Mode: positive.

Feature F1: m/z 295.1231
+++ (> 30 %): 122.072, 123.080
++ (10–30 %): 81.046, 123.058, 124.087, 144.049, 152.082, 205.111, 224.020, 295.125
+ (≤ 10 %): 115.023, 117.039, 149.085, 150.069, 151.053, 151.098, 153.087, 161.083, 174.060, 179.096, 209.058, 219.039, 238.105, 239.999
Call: Fragments with one fitting formula: 122.072 C6H8N3+, 81.046 C4H5N2+. Retention 26 s.

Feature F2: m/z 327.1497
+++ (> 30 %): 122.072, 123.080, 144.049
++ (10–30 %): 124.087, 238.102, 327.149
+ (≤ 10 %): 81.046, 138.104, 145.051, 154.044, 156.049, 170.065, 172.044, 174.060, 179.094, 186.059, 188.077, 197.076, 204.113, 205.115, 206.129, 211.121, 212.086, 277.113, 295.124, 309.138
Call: Fragments with one fitting formula: 122.072 C6H8N3+, 81.046 C4H5N2+. Retention 27 s.

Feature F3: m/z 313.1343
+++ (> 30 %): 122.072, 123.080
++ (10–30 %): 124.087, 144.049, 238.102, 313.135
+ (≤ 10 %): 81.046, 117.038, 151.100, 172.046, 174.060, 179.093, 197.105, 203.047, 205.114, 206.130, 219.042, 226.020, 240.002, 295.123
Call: Formula candidates: C13H21N4O3S+ (score 0.08, explains 65%). Mass differences fit C2H5NO2 to 238.102. Fragments with one fitting formula: 122.072 C6H8N3+, 81.046 C4H5N2+. Retention 27 s.

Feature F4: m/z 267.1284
+++ (> 30 %): 122.072 [C6H8N3+ (loss of C6H11NOS)], 123.080 [C6H9N3+•], 124.087 [C6H10N3+ (loss of C6H9NOS)], 151.099 [C7H11N4+ (loss of C5H8OS)]
++ (10–30 %): 81.046 [C4H5N2+ (loss of C8H14N2OS)], 123.057, 144.050 [C6H10NOS+ (loss of C6H9N3)], 145.057 [C4H9N4S+ (loss of C8H10O)], 238.102, 267.128 [C12H19N4OS+ precursor]
+ (≤ 10 %): 110.072, 114.038 [C5H8NS+ (loss of C7H11N3O)], 117.037 [C5H9OS+ (loss of C7H10N4)], 134.072, 146.062 [C9H8NO+ (loss of C3H11N3S)], 152.102, 177.114, 205.122, 250.102
Call: Best ion formula, uncertain: C12H19N4OS+. A better scan would help confirm this. Retention 28 s.

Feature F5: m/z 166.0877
+++ (> 30 %): 103.055 [C8H7+ (loss of CH5NO2)], 120.082 [C8H10N+ phenylalanine immonium]
++ (10–30 %): 105.045
+ (≤ 10 %): 77.040 [C6H5+ phenyl], 79.055 [C6H7+ (*c1ccccc1)], 91.055 [C7H7+ benzyl/tropylium], 93.072, 95.049 [C6H7O+ (loss of C3H5NO)], 104.058, 109.054, 119.074, 121.086, 122.061, 134.061 [C8H8NO+ (loss of CH4O)], 138.057 [C7H8NO2+ (loss of C2H4)]
Call: Likely Phenylalanine, NC(Cc1ccccc1)C(=O)O (C9H11NO2, [M+H]+). Likely class: Carboxylic acids and derivatives. Retention 30 s.
Structure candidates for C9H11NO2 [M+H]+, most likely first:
Phenylalanine, NC(Cc1ccccc1)C(=O)O (0.88)
something else (0.12)

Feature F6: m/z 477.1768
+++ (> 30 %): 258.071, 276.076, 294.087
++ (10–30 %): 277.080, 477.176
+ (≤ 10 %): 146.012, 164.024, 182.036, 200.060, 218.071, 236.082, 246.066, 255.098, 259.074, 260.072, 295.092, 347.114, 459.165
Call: Not annotated. Retention 36 s.

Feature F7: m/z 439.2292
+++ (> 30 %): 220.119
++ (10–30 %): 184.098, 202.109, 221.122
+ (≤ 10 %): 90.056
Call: Possibly a dimer of the ion at 220.119. Formula candidates: C22H35N2O5S+ (score 0.37, explains 100%). Fragments with one fitting formula: 90.056 C3H8NO2+. Retention 37 s.

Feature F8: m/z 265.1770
+++ (> 30 %): 90.056 [C3H8NO2+ (loss of C8H17NO3)], 122.072, 123.079, 124.081, 184.098 [C9H14NO3+ (loss of C2H11NO2)], 202.109 [C9H16NO4+ (loss of C2H9NO)], 220.119 [C9H18NO5+ (loss of C2H7N)]
++ (10–30 %): 95.050 [C6H7O+ (loss of C5H18N2O4)], 98.025 [C4H4NO2+ (loss of C7H21NO3)], 116.036 [C4H6NO3+ (loss of C7H19NO2)], 142.087 [C7H12NO2+ (loss of C4H13NO3)], 144.049, 151.099, 160.100 [C10H12N2+•], 203.112
+ (≤ 10 %): 70.030, 81.044, 85.065 [C5H9O+ (loss of C6H16N2O4)], 98.003, 103.076 [C5H11O2+ (loss of C6H14N2O3)], 113.062, 117.039, 125.081, 132.102, 137.095, 145.058, 166.089, 174.115 [C8H16NO3+ (loss of C3H9NO2)], 185.101, 221.124, 238.101
Call: C11H25N2O5+; most likely C11H21NO5 as [M+NH4]+. No structure assigned. Likely class: Carboxylic acids and derivatives. Retention 38 s.
Structure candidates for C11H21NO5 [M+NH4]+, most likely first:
CCOC(=O)CCNC(=O)C(O)C(C)(C)CO (0.17)
CCOCC(C)(C)C(O)C(=O)NCCC(=O)O (0.04)
something else (0.79)

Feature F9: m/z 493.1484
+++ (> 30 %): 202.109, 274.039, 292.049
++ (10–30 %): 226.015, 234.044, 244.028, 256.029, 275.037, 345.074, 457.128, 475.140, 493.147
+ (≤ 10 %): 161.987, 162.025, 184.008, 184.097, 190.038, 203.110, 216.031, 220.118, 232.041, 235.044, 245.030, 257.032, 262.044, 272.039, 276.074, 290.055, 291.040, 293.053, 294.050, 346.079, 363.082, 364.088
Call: Formula candidates: C22H25N2O11+ (score 0.71, explains 97%). The first would be C22H24N2O11 as [M+H]+. Under C22H25N2O11+: main product ions: 475.140 C22H23N2O10+, 457.128 C22H21N2O9+, 345.074 C16H13N2O7+, 294.050 C9H12NO10+, 292.049 C13H10NO7+, 275.037 C5H11N2O11+, 274.039 C13H8NO6+, 216.031 C11H6NO4+, 202.109 C9H16NO4+. Mass differences fit H2O to 475.140, 2 H2O to 457.128. Retention 40 s.

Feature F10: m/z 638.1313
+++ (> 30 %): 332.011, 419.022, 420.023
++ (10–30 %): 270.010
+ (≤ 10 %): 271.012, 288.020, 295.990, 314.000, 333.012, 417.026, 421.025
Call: Formula candidates: C27H29NO15P+ (score 0.10, explains 100%). Retention 41 s.

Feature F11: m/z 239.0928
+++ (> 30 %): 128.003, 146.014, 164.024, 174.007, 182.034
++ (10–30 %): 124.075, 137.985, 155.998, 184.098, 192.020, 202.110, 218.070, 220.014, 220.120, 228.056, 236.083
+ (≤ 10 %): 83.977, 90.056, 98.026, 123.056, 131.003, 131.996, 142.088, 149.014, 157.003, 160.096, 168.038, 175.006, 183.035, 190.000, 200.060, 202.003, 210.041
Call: Probably not a sample metabolite as such: calcium adduct ion, CaC6H19N2O5+. Retention 43 s.

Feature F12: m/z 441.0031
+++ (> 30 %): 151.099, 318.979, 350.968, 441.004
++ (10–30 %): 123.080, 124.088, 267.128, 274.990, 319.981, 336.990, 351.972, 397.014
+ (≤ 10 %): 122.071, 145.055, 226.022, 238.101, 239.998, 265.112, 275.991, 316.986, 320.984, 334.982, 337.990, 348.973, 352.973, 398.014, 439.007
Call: Likely inorganic or metal-containing ion. Retention 59 s.

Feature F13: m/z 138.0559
+++ (> 30 %): 138.056 [C7H8NO2+ precursor]
++ (10–30 %): 78.036 [C5H4N+ (loss of C2H4O2)], 79.042 [C5H5N+•], 96.046 [C5H6NO+ (loss of C2H2O)]
+ (≤ 10 %): 97.045, 106.030 [C6H4NO+ (loss of CH4O)], 108.044, 109.052, 111.034, 124.038
Call: Best ion formula, uncertain: C7H8NO2+. The call may need more than this one scan. Retention 70 s.

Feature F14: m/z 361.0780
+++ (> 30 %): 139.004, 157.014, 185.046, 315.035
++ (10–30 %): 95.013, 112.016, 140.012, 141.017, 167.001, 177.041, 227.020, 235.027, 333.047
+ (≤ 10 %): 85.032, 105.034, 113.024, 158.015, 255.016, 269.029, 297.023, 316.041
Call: Formula candidates: C13H12F3N4O5+ (score 0.20, explains 97%); C12H18NaO11+ (score 0.10, explains 86%). Mass differences fit C2H4 to 333.047, C6H8O6 to 185.046. Fragments with one fitting formula: 113.024 C5H5O3+. Retention 90 s.

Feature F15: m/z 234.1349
+++ (> 30 %): 88.041 [C3H6NO2+ (loss of C7H14O3)], 104.071 [C4H10NO2+ (loss of C6H10O3)], 124.077 [C7H10NO+ (loss of C3H10O4)]
++ (10–30 %): 72.046 [C3H6NO+ (loss of C7H14O4)], 85.067, 87.045 [C4H7O2+ (loss of C6H13NO3)], 95.049 [C6H7O+ (loss of C4H13NO4)], 98.024 [C4H4NO2+ (loss of C6H16O3)], 130.051 [C5H8NO3+ (loss of C5H12O2)], 142.088 [C7H12NO2+ (loss of C3H8O3)], 184.098 [C9H14NO3+ (loss of CH6O2)], 198.115 [C10H16NO3+ (loss of 2 H2O)], 216.123
+ (≤ 10 %): 67.058, 70.030, 75.045 [C3H7O2+ (loss of C7H13NO3)], 86.071, 96.080, 99.027, 104.050, 112.078, 113.060 [C6H9O2+ (loss of C4H11NO3)], 116.034, 125.082, 160.098, 166.089, 170.121, 174.113 [C8H16NO3+ (loss of C2H4O2)], 202.108
Call: [M+H]+ of C10H19NO5; best candidate, uncertain: Methyl pantothenate, COC(=O)CCNC(=O)C(O)C(C)(C)CO. Likely class: Carboxylic acids and derivatives. Retention 108 s.
Structure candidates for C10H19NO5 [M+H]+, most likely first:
Methyl pantothenate, COC(=O)CCNC(=O)C(O)C(C)(C)CO (0.61)
something else (0.39)

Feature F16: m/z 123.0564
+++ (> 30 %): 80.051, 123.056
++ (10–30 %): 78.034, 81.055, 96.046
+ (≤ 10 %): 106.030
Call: Best ion formula, uncertain: C6H7N2O+. The call may need more than this one scan. Retention 175 s.

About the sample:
Source given for the study: food metagenome
Mass spectrometer: maXis
Study design: Untargeted LC-MS/MS metabolomics of a plate of diverse complex food samples from the Global FoodOmics project. Each run is a different food item extracted with ethanol; no treatment comparison is designed.
Preparation in this study: Standard ethanol extraction of food; C18 reversed-phase UHPLC, Bruker maXis Impact, positive polarity LC-MS/MS.
Method: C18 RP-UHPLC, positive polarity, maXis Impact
Material: food
Extract: ethanol
Data set: GFOP - Food - Plate9 complex
Tags: Global FoodOmics, GFOP, food, complex, metabolome, microbiome
